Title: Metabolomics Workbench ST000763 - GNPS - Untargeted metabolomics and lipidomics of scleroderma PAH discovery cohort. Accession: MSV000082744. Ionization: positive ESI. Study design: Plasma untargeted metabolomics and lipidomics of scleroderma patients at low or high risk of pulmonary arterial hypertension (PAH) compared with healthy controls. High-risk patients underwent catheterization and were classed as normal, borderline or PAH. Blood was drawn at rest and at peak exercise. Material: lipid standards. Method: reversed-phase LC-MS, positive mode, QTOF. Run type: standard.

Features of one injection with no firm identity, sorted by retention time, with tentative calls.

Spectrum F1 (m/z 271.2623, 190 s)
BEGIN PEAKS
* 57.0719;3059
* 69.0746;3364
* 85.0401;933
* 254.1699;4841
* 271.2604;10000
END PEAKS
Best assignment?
Best ion formula, uncertain: C17H35O2+.

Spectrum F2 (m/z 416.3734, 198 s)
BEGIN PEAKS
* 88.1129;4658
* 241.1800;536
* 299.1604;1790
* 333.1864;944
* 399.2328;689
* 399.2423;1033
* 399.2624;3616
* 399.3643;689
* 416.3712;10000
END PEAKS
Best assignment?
Best ion formula, uncertain: C24H50NO4+.

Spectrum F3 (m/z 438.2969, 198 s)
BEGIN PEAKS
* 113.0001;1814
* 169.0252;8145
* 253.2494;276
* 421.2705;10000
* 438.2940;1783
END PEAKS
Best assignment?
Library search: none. Tentative formulas, best first: C21H45NO6P+ (83% of fragment height); C26H41NNaO3+ (79% of fragment height). Under C21H45NO6P+: assigned ions: 421.2705 C21H42O6P+, 169.0252 C4H10O5P+, 113.0001 CH6O4P+. Mass differences fit NH3 to 421.2705.

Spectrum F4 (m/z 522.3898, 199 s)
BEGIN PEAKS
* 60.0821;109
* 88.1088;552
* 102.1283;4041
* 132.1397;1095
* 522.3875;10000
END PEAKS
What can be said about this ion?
Best ion formula, uncertain: C27H57NO6P+. Estimated probability 0.60.
Annotated peaks: 522.3875 precursor; 132.1397 C7H18NO+; 102.1283 C6H16N+

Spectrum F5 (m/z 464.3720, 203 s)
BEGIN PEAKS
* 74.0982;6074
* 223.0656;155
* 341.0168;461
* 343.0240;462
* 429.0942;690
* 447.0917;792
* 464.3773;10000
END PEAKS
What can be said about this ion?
Best ion formula, uncertain: C28H50NO4+. This scan alone may not settle the call.

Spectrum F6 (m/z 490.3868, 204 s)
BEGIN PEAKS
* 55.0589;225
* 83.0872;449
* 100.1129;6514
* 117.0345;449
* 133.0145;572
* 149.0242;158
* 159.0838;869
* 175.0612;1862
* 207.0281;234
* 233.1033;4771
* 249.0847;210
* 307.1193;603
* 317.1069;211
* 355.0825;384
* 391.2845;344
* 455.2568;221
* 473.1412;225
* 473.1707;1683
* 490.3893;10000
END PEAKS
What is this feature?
Best ion formula, uncertain: C30H52NO4+. Estimated probability 0.69.
Annotated peaks: 490.3893 precursor; 391.2845 C24H39O4+; 117.0345 C8H5O+; 100.1129 C6H14N+

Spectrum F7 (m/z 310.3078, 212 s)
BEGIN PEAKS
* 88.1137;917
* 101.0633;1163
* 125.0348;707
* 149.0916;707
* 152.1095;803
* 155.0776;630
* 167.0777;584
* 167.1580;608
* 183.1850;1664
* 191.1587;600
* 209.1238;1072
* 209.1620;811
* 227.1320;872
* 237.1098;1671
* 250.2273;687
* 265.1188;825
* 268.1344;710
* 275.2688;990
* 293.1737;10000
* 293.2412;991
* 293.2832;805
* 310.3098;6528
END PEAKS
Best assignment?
Best ion formula, uncertain: C20H40NO+. This scan alone may not settle the call.

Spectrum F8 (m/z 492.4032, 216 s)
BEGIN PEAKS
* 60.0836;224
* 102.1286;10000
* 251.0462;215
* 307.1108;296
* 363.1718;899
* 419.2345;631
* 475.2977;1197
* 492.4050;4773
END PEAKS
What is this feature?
Best ion formula, uncertain: C28H55NNaO4+. Another ion of the same compound would help confirm this. Estimated probability 0.80.
Annotated peaks: 492.4050 precursor; 102.1286 C6H16N+

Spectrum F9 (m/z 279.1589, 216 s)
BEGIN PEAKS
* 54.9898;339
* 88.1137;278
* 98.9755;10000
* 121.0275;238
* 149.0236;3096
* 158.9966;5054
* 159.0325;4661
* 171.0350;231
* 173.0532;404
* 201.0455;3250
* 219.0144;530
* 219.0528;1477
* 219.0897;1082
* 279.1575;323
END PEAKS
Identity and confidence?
Best ion formula, uncertain: C16H23O4+. May be an in-source fragment. Much of the strong signal is not assigned to this ion.

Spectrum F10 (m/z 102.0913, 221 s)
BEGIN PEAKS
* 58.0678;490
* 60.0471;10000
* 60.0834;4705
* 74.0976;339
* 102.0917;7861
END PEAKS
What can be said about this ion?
Best ion formula, uncertain: C5H12NO+.

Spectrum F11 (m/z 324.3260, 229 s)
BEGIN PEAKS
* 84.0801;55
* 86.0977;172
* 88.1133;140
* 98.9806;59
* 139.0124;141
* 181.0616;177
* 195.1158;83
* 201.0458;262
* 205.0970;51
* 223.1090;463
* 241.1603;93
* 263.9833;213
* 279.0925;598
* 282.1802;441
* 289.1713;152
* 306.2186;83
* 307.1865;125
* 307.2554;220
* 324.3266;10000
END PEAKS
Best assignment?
Best ion formula, uncertain: C21H42NO+. Another ion of the same compound would help confirm this.

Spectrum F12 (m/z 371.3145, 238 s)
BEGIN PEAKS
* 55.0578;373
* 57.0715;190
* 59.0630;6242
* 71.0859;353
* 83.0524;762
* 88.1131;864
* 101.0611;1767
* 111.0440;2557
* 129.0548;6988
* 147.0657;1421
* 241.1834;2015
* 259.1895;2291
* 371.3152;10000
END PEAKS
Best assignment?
[M+H]+ of C22H42O4; best candidate, uncertain: Di(2-ethylhexyl) adipate, CCCCC(CC)COC(=O)CCCCC(=O)OCC(CC)CCCC. Estimated probability 0.57.
Chance of each structure for C22H42O4 [M+H]+: Di(2-ethylhexyl) adipate, CCCCC(CC)COC(=O)CCCCC(=O)OCC(CC)CCCC, p=0.57; Dioctyl adipate, CCCCCCCCOC(=O)CCCCC(=O)OCCCCCCCC, p=0.12; bis(6-methylheptyl) hexanedioate, CC(C)CCCCCOC(=O)CCCCC(=O)OCCCCCC(C)C, p=0.04; something else, p=0.27
Annotated peaks: 371.3152 precursor; 259.1895 C14H27O4+; 147.0657 C6H11O4+; 129.0548 C6H9O3+; 111.0440 C6H7O2+; 101.0611 C5H9O2+; 71.0859 C5H11+

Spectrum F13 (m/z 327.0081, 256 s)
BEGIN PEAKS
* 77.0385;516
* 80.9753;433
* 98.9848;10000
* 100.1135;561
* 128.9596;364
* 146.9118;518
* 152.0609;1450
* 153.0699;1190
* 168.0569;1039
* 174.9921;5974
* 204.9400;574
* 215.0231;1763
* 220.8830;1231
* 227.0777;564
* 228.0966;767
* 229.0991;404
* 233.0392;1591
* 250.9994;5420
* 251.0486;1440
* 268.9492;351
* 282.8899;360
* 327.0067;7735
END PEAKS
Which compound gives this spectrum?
C9H19Cl3O4P+; most likely C9H18Cl3O4P as [M+H]+. No structure assigned.

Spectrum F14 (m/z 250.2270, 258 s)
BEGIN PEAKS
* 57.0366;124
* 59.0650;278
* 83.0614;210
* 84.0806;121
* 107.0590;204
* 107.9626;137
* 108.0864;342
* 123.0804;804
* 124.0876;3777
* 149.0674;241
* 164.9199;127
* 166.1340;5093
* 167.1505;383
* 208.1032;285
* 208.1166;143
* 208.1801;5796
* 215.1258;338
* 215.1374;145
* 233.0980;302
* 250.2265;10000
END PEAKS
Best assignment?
C15H28N3+; most likely C15H27N3 as [M+H]+. No structure assigned. Estimated probability 0.87.
Annotated peaks: 250.2265 precursor; 208.1801 C12H22N3+; 166.1340 C9H16N3+; 124.0876 C6H10N3+

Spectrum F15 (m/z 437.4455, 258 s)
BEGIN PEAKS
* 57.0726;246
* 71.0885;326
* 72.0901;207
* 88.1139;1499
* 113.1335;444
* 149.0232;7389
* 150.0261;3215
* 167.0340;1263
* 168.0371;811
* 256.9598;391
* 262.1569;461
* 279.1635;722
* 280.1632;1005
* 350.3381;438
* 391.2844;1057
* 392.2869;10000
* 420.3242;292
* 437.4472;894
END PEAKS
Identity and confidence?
Best ion formula, uncertain: C28H57N2O+. This scan alone may not settle the call. Much of the strong signal is not assigned to this ion.

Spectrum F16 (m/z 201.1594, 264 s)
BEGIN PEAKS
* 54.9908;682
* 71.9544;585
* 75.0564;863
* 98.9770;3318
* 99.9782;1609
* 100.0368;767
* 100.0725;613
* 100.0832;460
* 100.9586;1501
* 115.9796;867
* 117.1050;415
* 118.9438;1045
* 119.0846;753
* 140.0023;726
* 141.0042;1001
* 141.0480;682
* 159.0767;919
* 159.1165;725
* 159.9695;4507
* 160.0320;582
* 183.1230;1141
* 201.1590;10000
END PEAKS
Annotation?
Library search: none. Formula: undetermined. Low-mass fragments fit 75.0564 C2H7N2O+.

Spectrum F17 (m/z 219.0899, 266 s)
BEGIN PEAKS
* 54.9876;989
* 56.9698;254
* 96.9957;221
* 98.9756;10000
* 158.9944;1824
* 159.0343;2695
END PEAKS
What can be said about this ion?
Likely metal adduct ion. Estimated probability 0.71.

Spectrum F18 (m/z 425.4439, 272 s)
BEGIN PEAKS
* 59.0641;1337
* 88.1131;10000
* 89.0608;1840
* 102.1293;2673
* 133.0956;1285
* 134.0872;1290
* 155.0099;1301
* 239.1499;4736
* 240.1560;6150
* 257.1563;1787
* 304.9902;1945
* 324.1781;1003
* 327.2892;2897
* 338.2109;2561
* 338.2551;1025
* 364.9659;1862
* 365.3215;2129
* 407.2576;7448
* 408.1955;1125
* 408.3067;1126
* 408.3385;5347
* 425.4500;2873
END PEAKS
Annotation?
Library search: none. Formula: undetermined. Low-mass fragments fit 89.0608 C4H9O2+, 88.1131 C5H14N+. Possible markers: 89.0608 (polyethylene glycol unit).

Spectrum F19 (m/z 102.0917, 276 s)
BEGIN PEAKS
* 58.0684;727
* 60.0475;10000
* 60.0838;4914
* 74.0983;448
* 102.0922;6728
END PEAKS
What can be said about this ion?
Best ion formula, uncertain: C5H12NO+.

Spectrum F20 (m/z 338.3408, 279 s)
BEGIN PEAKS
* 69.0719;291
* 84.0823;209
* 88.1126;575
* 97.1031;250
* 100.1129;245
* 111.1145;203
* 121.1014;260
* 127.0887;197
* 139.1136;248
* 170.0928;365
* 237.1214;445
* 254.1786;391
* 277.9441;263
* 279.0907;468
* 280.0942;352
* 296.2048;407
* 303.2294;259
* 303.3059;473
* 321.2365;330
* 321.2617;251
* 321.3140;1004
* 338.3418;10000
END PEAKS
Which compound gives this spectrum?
Best ion formula, uncertain: C22H44NO+.

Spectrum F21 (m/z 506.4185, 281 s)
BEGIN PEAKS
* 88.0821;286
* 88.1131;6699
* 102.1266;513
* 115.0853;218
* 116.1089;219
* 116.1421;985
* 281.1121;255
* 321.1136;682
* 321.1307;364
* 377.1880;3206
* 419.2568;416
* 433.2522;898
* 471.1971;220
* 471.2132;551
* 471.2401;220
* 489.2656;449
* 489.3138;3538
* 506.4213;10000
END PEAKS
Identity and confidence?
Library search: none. Formula: undetermined. Low-mass fragments fit 116.1421 C7H18N+, 102.1266 C6H16N+, 88.1131 C5H14N+.

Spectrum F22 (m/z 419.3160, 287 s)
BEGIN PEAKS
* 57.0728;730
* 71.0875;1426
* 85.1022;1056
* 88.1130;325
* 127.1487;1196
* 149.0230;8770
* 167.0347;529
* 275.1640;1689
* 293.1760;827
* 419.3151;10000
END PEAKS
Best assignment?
Likely Diisononyl phthalate, CC(C)CCCCCCOC(=O)c1ccccc1C(=O)OCCCCCCC(C)C or a close isomer (C26H42O4, [M+H]+). Class: Benzene and substituted derivatives. Estimated probability 0.76.
Chance of each structure for C26H42O4 [M+H]+: Diisononyl phthalate, CC(C)CCCCCCOC(=O)c1ccccc1C(=O)OCCCCCCC(C)C, p=0.76; Bis(3,5,5-trimethylhexyl) phthalate, CC(CCOC(=O)c1ccccc1C(=O)OCCC(C)CC(C)(C)C)CC(C)(C)C, p=0.08; something else, p=0.16
Annotated peaks: 419.3151 precursor; 293.1760 C17H25O4+; 275.1640 C17H23O3+; 167.0347 C8H7O4+; 149.0230 C8H5O3+; 127.1487 C9H19+; 85.1022 C6H13+
